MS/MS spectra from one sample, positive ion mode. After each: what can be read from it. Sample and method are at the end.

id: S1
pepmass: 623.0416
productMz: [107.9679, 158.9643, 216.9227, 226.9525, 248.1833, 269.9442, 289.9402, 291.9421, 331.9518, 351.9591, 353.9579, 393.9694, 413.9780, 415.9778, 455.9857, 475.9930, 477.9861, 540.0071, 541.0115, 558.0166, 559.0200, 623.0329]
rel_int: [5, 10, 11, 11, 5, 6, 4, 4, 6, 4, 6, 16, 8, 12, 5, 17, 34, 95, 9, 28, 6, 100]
Likely inorganic or metal-containing ion. This scan alone may not settle the call. Estimated probability 0.77. RT = 11.9 min

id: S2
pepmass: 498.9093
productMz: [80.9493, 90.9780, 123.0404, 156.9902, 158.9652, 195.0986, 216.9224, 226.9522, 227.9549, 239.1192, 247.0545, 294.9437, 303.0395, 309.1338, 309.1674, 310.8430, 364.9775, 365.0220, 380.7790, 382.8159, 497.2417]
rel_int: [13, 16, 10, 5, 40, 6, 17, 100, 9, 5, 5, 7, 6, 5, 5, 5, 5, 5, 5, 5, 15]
Likely inorganic or metal-containing ion. This scan alone may not settle the call. Estimated probability 0.78. RT = 12.4 min

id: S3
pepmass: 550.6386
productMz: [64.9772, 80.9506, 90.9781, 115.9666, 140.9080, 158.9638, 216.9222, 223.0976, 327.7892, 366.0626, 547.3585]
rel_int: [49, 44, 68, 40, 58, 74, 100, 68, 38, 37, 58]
Likely inorganic or metal-containing ion. This scan alone may not settle the call. Estimated probability 0.73. RT = 11.6 min

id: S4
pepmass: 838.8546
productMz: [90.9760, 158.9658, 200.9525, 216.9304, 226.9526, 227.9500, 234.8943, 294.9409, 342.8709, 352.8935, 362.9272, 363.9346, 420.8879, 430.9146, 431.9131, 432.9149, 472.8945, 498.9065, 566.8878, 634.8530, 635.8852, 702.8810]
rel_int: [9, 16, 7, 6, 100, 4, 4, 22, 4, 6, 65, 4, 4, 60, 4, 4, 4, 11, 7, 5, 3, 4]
Reads as salt cluster ion (C12H8O20F6Na11+). Estimated probability 0.89. RT = 13.1 min

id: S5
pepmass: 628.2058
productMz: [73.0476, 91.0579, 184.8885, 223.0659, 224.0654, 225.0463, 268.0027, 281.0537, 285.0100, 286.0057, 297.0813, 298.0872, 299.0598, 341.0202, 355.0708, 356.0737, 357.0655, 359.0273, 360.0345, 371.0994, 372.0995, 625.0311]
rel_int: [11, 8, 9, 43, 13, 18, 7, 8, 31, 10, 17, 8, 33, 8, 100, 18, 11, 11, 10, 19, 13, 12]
Likely siloxane background ion. Estimated probability 0.95. RT = 9.5 min

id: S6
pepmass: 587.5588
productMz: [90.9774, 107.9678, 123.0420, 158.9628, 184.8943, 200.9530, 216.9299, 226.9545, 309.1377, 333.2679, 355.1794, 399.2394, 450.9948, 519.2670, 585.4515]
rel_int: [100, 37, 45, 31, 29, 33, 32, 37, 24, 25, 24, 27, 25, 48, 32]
Likely inorganic or metal-containing ion. This scan alone may not settle the call. Estimated probability 0.78. RT = 11.2 min

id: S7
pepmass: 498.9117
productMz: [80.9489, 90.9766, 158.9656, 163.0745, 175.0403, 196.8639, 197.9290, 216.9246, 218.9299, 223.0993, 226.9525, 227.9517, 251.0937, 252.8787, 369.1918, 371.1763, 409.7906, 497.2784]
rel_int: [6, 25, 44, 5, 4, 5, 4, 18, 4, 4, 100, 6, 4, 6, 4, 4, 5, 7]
Likely inorganic or metal-containing ion. Estimated probability 0.80. RT = 12.9 min

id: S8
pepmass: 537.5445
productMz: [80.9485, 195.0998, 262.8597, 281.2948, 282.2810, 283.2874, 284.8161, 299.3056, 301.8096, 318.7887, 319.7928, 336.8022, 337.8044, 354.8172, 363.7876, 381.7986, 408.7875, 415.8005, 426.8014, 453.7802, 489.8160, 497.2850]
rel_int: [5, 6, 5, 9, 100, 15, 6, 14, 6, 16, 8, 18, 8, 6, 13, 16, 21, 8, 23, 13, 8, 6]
Likely inorganic or metal-containing ion. This scan alone may not settle the call. Estimated probability 0.77. RT = 10.8 min

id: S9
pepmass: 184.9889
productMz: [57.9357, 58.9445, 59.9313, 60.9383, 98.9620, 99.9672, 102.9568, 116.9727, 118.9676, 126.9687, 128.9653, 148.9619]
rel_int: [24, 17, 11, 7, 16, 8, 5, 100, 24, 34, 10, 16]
Likely inorganic or metal-containing ion. Estimated probability 0.80. RT = 11.6 min

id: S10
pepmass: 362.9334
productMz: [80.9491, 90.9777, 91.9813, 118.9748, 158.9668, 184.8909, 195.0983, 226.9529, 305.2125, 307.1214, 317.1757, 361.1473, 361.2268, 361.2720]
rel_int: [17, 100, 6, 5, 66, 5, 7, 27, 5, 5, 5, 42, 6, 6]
Likely inorganic or metal-containing ion. Estimated probability 0.80. RT = 12.7 min

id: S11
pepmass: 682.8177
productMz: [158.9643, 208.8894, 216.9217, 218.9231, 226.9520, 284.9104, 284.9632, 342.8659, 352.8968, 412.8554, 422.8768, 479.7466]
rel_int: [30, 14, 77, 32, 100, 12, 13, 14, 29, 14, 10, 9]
Likely inorganic or metal-containing ion. Estimated probability 0.80. RT = 13.1 min

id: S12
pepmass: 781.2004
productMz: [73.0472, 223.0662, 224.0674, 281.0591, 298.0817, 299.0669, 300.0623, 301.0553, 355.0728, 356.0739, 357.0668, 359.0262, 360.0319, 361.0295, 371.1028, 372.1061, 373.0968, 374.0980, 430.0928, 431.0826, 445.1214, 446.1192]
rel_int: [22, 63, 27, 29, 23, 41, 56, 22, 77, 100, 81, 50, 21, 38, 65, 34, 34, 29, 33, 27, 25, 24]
Likely siloxane background ion. This scan alone may not settle the call. Estimated probability 0.93. RT = 10.6 min

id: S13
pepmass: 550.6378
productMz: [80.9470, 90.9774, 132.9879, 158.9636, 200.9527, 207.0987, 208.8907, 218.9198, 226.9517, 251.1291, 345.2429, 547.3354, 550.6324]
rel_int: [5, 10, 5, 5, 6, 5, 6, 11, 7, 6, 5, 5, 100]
Likely inorganic or metal-containing ion. This scan alone may not settle the call. Estimated probability 0.76. RT = 12.1 min

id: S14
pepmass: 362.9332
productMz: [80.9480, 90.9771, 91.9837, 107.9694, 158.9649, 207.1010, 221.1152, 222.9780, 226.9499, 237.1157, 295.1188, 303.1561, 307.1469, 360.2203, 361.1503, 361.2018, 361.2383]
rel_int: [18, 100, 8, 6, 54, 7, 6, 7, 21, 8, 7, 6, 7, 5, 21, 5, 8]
Likely inorganic or metal-containing ion. Estimated probability 0.80. RT = 12.2 min

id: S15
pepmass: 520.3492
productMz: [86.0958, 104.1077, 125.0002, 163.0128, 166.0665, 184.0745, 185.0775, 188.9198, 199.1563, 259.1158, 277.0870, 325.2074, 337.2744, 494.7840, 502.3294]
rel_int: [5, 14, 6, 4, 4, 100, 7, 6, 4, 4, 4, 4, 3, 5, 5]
ann: ["C5H12N+", "C5H14NO+", "C2H6O4P+", null, null, "C12H10NO+", null, null, null, null, null, null, null, null, "C26H49NO6P+ (loss of H2O)"]
Likely formula C26H50NO7P ([M+H]+, ion C26H51NO7P+). Estimated probability 0.96. RT = 6.5 min

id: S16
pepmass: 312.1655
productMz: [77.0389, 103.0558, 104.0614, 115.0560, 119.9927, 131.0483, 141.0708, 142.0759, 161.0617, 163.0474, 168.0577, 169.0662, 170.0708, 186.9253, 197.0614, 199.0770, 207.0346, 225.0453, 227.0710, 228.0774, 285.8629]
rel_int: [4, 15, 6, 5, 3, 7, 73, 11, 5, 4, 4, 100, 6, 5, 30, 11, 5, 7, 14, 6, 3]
ann: ["C6H5+", "C5H11S+", null, "C6H11S+", null, "C9H7O+", null, null, "C7H13O2S+", null, null, "C9H13OS+", null, null, "C10H13O2S+", "C10H15O2S+", null, null, "C11H15O3S+ (loss of C5H11N)", null, null]
Ion formula probably C16H26NO3S+. Estimated probability 0.63. RT = 6.4 min

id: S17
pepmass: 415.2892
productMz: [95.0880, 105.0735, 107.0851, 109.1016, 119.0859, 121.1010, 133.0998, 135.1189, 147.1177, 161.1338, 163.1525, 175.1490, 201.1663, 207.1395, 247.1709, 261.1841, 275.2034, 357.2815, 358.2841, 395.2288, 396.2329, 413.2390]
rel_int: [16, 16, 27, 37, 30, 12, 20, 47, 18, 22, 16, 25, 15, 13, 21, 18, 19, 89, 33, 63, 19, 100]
The ion is C26H39O4+. Possibly formed in the source. RT = 6.2 min

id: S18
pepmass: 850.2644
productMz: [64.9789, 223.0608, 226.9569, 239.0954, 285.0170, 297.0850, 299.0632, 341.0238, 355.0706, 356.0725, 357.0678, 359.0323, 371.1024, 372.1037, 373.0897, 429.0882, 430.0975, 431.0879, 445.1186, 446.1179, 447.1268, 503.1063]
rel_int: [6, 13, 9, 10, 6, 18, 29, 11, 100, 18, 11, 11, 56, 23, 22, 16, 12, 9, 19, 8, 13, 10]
Likely siloxane background ion. Estimated probability 0.95. RT = 11.4 min

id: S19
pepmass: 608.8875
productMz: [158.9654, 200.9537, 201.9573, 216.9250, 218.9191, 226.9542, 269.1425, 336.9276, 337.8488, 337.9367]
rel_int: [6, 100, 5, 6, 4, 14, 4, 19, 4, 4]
Likely inorganic or metal-containing ion. Estimated probability 0.80. RT = 13.1 min

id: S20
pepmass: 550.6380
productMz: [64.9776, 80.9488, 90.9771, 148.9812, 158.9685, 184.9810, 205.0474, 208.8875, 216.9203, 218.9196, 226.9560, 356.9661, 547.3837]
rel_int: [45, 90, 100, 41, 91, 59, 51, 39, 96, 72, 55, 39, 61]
Likely inorganic or metal-containing ion. Estimated probability 0.80. RT = 12.7 min

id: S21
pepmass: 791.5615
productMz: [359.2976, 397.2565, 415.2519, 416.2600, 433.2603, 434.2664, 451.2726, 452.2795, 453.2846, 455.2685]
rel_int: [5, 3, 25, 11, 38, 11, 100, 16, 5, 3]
The ion is C48H80KO6+. Another ion of the same compound would help confirm this. RT = 7.3 min

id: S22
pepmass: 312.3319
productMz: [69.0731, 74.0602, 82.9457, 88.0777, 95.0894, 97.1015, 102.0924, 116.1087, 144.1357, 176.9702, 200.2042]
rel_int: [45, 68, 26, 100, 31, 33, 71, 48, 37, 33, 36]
Likely formula C20H41NO ([M+H]+, ion C20H42NO+). RT = 9.9 min

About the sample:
Organism: Homo sapiens
MS platform: maXis
Preparation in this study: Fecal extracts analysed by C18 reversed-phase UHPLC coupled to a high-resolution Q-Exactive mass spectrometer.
Clinical group: Crohn's disease
Material: feces
Project: IBD Severity Part 2 Human Samples
